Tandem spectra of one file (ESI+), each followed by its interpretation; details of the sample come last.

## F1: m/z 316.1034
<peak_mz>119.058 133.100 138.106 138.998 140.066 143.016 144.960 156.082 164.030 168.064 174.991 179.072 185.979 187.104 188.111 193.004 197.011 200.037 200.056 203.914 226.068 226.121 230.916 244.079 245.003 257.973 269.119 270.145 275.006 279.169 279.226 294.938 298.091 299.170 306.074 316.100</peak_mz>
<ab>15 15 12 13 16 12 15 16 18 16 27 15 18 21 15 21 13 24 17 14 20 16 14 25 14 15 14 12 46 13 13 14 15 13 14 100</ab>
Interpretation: Best ion formula, uncertain: C11H19NNaO8+. Another ion of the same compound would help confirm this. Retention 31 s.

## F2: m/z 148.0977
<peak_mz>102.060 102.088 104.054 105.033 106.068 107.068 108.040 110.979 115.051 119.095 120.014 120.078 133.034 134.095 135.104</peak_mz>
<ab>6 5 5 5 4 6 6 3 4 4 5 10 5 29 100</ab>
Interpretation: Best ion formula, uncertain: C6H14NO3+. Much of the strong signal is not assigned to this ion. Retention 26 s.

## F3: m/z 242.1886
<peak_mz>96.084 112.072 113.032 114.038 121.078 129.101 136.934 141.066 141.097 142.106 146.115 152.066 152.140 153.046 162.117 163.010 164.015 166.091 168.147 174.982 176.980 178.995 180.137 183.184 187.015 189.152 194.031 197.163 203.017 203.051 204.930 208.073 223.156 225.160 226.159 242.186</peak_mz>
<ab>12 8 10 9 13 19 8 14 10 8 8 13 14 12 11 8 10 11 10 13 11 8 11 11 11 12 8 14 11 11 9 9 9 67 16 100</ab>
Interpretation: Best ion formula, uncertain: C12H24N3O2+. A better scan would help confirm this. Retention 51 s.

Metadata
Source given for the study: mixed oral bacterial isolates
Mass spectrometer: maXis
Material: biofilm extract
Study: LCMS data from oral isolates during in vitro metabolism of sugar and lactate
